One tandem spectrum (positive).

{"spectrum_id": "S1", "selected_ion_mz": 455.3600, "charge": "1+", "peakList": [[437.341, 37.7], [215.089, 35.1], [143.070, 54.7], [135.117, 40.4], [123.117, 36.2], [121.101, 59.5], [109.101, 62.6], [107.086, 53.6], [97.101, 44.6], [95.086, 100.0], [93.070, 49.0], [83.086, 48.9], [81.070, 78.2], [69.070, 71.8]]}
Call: Best ion formula, uncertain: C23H51O8+. Another ion of the same compound would help confirm this. It comes off at 5.5 min.
Peak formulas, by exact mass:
69.070: C5H9+
81.070: C6H9+
83.086: C6H11+
93.070: C7H9+
95.086: C7H11+
97.101: C7H13+
107.086: C8H11+
109.101: C8H13+
123.117: C9H15+
135.117: C10H15+
143.070: C7H11O3+

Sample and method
Source: Homo sapiens
MS platform: Q Exactive
Clinical group: healthy
Method: C18 positive ESI, Q Exactive
Material: arm skin
Extract: ethanol-water (9:1)
Study: Amerindians UrbanizationGradient
Accession: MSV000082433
